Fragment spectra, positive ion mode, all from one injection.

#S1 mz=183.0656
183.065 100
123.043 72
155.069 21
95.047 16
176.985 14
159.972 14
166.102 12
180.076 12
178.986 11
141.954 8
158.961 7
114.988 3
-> The ion is C9H11O4+. This scan alone may not settle the call. Elutes at 151 s.

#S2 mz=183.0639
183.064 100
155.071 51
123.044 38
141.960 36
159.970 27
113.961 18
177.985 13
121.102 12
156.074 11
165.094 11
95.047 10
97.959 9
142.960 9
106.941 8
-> The ion is C9H11O4+. This scan alone may not settle the call. Elutes at 152 s.

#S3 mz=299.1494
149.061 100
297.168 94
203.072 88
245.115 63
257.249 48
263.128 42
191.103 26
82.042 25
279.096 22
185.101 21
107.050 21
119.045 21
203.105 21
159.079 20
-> Ion formula probably C15H23O6+. This scan alone may not settle the call. Some main peaks are unassigned, so the spectrum may be mixed. Elutes at 152 s.

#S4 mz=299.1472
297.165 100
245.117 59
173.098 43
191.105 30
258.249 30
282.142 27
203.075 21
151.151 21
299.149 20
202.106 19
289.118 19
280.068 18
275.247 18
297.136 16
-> Ion formula probably C15H23O6+. This scan alone may not settle the call. Some main peaks are unassigned, so the spectrum may be mixed. Elutes at 155 s.

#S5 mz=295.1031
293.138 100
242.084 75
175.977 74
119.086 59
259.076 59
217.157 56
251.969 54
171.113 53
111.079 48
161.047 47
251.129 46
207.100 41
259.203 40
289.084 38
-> Ion formula probably C11H19O9+. This scan alone may not settle the call. Some main peaks are unassigned, so the spectrum may be mixed. Elutes at 155 s.

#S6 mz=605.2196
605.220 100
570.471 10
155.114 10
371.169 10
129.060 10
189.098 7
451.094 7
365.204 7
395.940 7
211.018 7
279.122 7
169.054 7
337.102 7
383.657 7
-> Ion formula probably C28H38NaO13+. This scan alone may not settle the call. Elutes at 155 s.

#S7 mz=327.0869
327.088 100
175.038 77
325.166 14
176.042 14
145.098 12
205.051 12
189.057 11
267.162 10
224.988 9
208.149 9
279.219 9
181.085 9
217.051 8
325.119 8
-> Ion formula probably C18H15O6+. Elutes at 157 s.

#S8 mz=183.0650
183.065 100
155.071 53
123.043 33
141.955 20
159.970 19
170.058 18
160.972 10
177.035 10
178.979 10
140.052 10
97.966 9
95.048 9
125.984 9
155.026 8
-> Tentatively Syringaldehyde, COc1cc(C=O)cc(OC)c1O or a related isomer (C9H10O4, [M+H]+). Elutes at 157 s.

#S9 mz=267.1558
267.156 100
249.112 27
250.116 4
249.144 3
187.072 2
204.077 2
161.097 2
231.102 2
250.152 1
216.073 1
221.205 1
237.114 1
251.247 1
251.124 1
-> The ion is C13H24NaO4+. Elutes at 158 s.

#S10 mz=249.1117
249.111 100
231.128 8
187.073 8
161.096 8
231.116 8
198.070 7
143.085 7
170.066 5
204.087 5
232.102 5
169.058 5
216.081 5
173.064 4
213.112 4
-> Ion formula probably C14H17O4+. This scan alone may not settle the call. Elutes at 158 s.

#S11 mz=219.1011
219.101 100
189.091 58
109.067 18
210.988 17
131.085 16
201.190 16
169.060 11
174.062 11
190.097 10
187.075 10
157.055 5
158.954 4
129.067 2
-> Ion formula probably C13H15O3+. Confidence 0.81. Elutes at 159 s.
Fragment ions: 131.085 C10H11+ (C3H4O3 lost) | 187.075 C12H11O2+ (CH4O lost) | 189.091 C12H13O2+ (CH2O lost) | 219.101 C13H15O3+ (precursor)
Candidates for C13H14O3 [M+H]+, with the chance of each: 10-methoxy-4a,7,8,9a-tetrahydrofuro[3,2-h][1]benzoxepine, COC1=c2occc2=CC2C=CCCOC12 (0.14) | 7-methoxy-1,8a-dimethyl-1H-naphthalene-2,6-dione, COC1=CC2(C)C(=CC1=O)C=CC(=O)C2C (0.08) | Cc1c2c(c(CC=O)c3c1OCC3)OCC2 (0.04) | not listed (0.74)

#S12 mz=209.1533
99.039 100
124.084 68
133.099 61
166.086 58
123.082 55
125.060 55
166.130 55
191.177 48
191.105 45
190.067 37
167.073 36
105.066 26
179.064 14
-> Likely formula C13H20O2 ([M+H]+, ion C13H21O2+). Elutes at 160 s.

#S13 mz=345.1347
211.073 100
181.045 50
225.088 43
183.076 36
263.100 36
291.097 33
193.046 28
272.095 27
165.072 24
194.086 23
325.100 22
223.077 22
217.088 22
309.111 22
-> The ion is C19H21O6+. This scan alone may not settle the call. Some main peaks are unassigned, so the spectrum may be mixed. Elutes at 160 s.

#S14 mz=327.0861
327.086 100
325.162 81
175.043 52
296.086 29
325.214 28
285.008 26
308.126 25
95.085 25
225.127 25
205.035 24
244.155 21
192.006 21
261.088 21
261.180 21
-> The ion is C18H15O6+. This scan alone may not settle the call. Some main peaks are unassigned, so the spectrum may be mixed. Elutes at 161 s.

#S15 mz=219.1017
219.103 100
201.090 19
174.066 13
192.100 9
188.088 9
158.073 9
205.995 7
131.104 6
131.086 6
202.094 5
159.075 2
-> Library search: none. No confident formula. Losses from the precursor: H2O to 201.090. By mass alone: 131.086 C10H11+. Elutes at 161 s.

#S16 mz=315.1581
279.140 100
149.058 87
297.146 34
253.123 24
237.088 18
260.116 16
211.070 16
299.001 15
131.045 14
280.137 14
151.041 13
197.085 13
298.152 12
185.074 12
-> Likely formula C19H22O4 ([M+H]+, ion C19H23O4+). Some main peaks are unassigned, so the spectrum may be mixed. Elutes at 161 s.

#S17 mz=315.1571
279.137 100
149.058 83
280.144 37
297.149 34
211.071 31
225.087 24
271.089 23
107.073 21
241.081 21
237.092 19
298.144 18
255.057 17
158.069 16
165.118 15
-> Ion formula probably C19H23O4+. Some main peaks are unassigned, so the spectrum may be mixed. Elutes at 162 s.

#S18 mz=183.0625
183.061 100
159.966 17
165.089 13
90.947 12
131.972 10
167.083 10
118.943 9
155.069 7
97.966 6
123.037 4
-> Likely inorganic or metal-containing ion. This scan alone may not settle the call. Confidence 0.64. Elutes at 163 s.

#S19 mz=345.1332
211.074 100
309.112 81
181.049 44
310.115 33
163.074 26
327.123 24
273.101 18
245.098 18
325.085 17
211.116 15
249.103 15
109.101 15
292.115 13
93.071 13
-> Likely formula C19H20O6 ([M+H]+, ion C19H21O6+). Confidence 0.82. Elutes at 163 s.
Fragment ions: 109.101 C8H13+ | 163.074 C10H11O2+ (C9H10O4 lost) | 181.049 C9H9O4+ (C10H12O2 lost) | 211.074 C14H11O2+ (C5H10O4 lost) | 309.112 C19H17O4+ (2 H2O lost) | 327.123 C19H19O5+ (H2O lost)
Candidates for C19H20O6 [M+H]+, with the chance of each: CC1CC(=O)C2=C(C1)CC(O)C1(O)C2C(=O)c2cccc(O)c2C1O (0.07) | Carpinontriol A, O=C1CC(O)C(O)Cc2ccc(O)c(c2)-c2cc(ccc2O)CC1O (0.03) | not listed (0.90)

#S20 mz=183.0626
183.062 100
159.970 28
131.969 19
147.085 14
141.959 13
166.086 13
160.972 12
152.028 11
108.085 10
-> Likely inorganic or metal-containing ion. This scan alone may not settle the call. Confidence 0.78. Elutes at 165 s.

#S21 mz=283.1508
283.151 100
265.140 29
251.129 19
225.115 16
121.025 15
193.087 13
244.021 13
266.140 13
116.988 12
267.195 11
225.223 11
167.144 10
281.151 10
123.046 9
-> Ion formula probably C15H23O5+. This scan alone may not settle the call. Elutes at 165 s.

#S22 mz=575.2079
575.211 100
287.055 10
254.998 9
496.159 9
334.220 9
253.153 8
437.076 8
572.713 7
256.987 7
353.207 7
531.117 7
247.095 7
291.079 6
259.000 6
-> Ion formula probably C27H36NaO12+. This scan alone may not settle the call. Elutes at 165 s.

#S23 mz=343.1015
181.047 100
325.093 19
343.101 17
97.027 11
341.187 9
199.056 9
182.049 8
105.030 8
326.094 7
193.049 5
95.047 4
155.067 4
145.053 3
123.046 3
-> The ion is C15H19O9+. This scan alone may not settle the call. Some main peaks are unassigned, so the spectrum may be mixed. Elutes at 166 s.

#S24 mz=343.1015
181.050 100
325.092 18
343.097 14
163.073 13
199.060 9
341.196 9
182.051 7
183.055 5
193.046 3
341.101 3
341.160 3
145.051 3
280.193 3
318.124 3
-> Likely formula C15H18O9 ([M+H]+, ion C15H19O9+). This scan alone may not settle the call. Confidence 0.76. Elutes at 169 s.
Fragment ions: 181.050 C9H9O4+ (C6H10O5 lost) | 199.060 C9H11O5+ (C6H8O4 lost) | 325.092 C15H17O8+ (H2O lost)

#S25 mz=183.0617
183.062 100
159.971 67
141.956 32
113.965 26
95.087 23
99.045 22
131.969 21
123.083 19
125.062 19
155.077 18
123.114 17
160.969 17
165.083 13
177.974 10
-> Likely inorganic or metal-containing ion. This scan alone may not settle the call. Confidence 0.77. Elutes at 169 s.

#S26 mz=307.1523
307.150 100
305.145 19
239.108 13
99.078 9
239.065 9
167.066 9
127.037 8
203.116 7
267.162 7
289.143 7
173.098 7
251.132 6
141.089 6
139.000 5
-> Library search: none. No confident formula. Losses from the precursor: H2O to 289.143. Elutes at 170 s.

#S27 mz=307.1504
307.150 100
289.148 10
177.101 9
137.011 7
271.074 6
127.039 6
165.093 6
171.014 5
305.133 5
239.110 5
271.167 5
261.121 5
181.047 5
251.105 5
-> Ion formula probably C15H24NaO5+. This scan alone may not settle the call. Elutes at 170 s.

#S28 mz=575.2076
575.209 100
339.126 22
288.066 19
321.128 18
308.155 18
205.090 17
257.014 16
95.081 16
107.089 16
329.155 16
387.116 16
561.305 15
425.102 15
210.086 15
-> Ion formula probably C27H36NaO12+. This scan alone may not settle the call. Elutes at 174 s.

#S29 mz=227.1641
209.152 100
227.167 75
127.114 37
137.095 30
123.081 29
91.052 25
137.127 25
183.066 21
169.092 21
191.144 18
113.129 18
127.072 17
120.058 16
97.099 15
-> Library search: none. No confident formula. Losses from the precursor: 2 H2O to 191.144. By mass alone: 123.081 C8H11O+. Elutes at 174 s.

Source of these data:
Mass spectrometer: maXis
Sample metadata: run type: blank
Title: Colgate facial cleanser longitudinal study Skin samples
